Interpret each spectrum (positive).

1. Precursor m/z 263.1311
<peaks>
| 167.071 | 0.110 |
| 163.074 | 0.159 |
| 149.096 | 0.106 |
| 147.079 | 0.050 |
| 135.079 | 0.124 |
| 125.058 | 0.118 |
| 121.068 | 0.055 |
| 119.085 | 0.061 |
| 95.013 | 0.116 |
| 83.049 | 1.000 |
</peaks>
C15H19O4+; most likely C15H18O4 as [M+H]+. No structure assigned. Estimated probability 0.71. RT 10.1 min.
Peaks: 167.071: C9H11O3+; 163.074: C10H11O2+; 149.096: C10H13O+; 147.079: C10H11O+; 135.079: C9H11O+; 119.085: C9H11+; 95.013: C5H3O2+; 83.049: C5H7O+

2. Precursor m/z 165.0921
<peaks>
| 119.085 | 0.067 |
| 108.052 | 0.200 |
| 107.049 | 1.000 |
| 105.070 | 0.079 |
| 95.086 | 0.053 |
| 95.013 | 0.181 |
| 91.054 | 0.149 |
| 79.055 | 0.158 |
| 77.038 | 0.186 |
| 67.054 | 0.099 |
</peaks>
Tentatively 4-(4-Hydroxyphenyl)butan-2-one, CC(=O)CCc1ccc(O)cc1 (C10H12O2, [M+H]+). Estimated probability 0.65. RT 9.9 min.
Peaks: 119.085: C9H11+; 107.049: C7H7O+; 105.070: C8H9+; 95.086: C7H11+; 95.013: C5H3O2+; 91.054: C7H7+; 79.055: C6H7+; 77.038: C6H5+; 67.054: C5H7+
Structure candidates for C10H12O2 [M+H]+, most likely first: 4-(4-Hydroxyphenyl)butan-2-one, CC(=O)CCc1ccc(O)cc1 (0.65); something else (0.35)

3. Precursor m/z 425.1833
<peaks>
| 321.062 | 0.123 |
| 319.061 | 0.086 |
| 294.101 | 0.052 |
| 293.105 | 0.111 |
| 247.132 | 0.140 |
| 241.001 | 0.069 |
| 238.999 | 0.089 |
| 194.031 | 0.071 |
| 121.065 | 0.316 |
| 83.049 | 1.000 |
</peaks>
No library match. Formula candidates: C22H25N4O5+ 0.10. RT 10.0 min.

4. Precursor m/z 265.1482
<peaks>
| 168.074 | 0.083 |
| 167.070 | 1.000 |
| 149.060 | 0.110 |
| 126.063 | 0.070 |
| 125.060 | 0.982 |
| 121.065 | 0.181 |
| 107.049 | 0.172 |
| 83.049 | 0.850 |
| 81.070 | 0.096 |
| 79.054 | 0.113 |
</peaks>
C15H21O4+; most likely C15H20O4 as [M+H]+. No structure assigned. Estimated probability 0.77. RT 9.8 min.
Peaks: 167.070: C9H11O3+; 149.060: C9H9O2+; 125.060: C7H9O2+; 121.065: C8H9O+; 107.049: C7H7O+; 83.049: C5H7O+; 81.070: C6H9+; 79.054: C6H7+

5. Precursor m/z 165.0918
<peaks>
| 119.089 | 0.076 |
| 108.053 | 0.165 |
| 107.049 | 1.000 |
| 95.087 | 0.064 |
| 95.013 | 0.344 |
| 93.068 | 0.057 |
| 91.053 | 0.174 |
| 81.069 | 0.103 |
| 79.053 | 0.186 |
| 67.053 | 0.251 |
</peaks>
Tentatively 4-(4-Hydroxyphenyl)butan-2-one, CC(=O)CCc1ccc(O)cc1 (C10H12O2, [M+H]+). Estimated probability 0.64. RT 10.0 min.
Peaks: 107.049: C7H7O+; 95.013: C5H3O2+; 93.068: C7H9+; 91.053: C7H7+; 81.069: C6H9+; 79.053: C6H7+; 67.053: C5H7+
Structure candidates for C10H12O2 [M+H]+, most likely first: 4-(4-Hydroxyphenyl)butan-2-one, CC(=O)CCc1ccc(O)cc1 (0.64); something else (0.36)

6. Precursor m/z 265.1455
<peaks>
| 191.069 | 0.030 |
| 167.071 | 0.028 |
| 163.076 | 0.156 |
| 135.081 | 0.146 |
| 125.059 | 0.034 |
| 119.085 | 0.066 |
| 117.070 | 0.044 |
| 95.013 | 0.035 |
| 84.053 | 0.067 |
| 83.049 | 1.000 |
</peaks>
C15H21O4+; most likely C15H20O4 as [M+H]+. No structure assigned. Estimated probability 0.84. RT 10.1 min.
Peaks: 163.076: C10H11O2+; 135.081: C9H11O+; 119.085: C9H11+; 117.070: C9H9+; 83.049: C5H7O+

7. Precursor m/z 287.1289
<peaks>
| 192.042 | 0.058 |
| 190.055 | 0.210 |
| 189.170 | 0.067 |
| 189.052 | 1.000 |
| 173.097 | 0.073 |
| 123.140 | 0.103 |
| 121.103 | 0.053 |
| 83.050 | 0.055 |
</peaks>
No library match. Formula candidates: C17H19O4+ 0.85. Top candidate: [M+H]+ of C17H18O4. If C17H19O4+: fragments: 189.052 C11H9O3+, 173.097 C12H13O+, 83.050 C5H7O+. RT 10.0 min.

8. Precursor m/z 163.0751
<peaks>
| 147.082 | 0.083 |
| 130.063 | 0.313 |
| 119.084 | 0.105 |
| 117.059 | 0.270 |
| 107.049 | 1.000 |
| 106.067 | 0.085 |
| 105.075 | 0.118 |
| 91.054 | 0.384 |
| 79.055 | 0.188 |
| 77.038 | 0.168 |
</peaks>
Ion formula probably C10H11O2+. Estimated probability 0.66. RT 10.1 min.
Peaks: 119.084: C9H11+; 107.049: C7H7O+; 91.054: C7H7+; 79.055: C6H7+; 77.038: C6H5+

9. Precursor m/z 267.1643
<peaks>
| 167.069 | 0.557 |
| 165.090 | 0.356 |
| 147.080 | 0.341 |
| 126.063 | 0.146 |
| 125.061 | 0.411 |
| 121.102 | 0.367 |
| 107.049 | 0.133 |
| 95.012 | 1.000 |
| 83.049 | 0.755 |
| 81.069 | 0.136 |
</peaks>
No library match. No confident formula. Small ions: 121.102 C9H13+. RT 9.9 min.

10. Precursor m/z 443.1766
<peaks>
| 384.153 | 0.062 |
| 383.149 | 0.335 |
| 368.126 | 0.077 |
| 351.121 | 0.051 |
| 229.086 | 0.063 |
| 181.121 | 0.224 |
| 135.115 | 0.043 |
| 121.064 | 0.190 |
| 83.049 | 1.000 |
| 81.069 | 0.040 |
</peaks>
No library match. Formula candidates: C22H27N4O4S+ 0.25. Losses from the precursor: C2H4O2 to 383.149. RT 10.1 min.

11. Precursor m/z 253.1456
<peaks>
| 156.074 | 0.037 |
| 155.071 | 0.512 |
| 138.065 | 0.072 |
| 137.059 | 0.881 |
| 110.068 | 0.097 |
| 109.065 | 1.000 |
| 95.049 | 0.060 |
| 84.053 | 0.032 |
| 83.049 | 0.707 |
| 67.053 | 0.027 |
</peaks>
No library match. Formula candidates: C14H21O4+ 0.69. Top candidate: [M+H]+ of C14H20O4. If C14H21O4+: peaks explained: 155.071 C8H11O3+, 137.059 C8H9O2+, 109.065 C7H9O+, 95.049 C6H7O+, 83.049 C5H7O+. RT 10.1 min.

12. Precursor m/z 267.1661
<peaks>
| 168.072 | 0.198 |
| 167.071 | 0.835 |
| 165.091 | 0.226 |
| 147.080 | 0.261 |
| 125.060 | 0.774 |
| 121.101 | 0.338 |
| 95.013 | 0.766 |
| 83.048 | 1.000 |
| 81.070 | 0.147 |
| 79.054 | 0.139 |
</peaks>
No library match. No confident formula. Small ions: 81.070 C6H9+. RT 9.8 min.

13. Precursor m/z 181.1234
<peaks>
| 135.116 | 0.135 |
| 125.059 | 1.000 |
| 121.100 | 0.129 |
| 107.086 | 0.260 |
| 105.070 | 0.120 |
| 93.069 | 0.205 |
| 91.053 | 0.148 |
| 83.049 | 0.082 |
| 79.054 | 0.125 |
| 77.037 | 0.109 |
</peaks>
C11H17O2+; most likely C11H16O2 as [M+H]+. No structure assigned. Estimated probability 0.90. RT 10.1 min.
Peaks: 135.116: C10H15+; 125.059: C7H9O2+; 121.100: C9H13+; 107.086: C8H11+; 105.070: C8H9+; 93.069: C7H9+; 91.053: C7H7+; 83.049: C5H7O+; 79.054: C6H7+

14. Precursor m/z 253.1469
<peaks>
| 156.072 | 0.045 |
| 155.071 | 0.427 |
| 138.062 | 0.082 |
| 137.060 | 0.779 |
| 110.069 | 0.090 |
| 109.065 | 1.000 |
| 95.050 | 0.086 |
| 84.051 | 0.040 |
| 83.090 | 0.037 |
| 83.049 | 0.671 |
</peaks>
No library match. Formula candidates: C14H21O4+ 0.32. RT 10.1 min.

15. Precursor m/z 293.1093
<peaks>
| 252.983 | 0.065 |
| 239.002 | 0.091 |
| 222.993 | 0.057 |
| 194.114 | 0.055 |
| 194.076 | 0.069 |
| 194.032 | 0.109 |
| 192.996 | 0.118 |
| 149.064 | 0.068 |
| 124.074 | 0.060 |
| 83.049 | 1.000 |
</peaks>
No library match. Formula candidates: C13H17N4O2S+ 0.08. RT 10.0 min.

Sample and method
Listed for the study as a whole: Myoporeae, Eremophila, Bontia daphnoides, Myoporum
Mass spectrometer: micrOTOF-Q II
Preparation in this study: Leaf material extracted (weight normalised), 50% acetonitrile extract, LC-MS/MS on micrOTOF-Q II, used for feature-based molecular networking.
Sample metadata: material: leaf extract
Project: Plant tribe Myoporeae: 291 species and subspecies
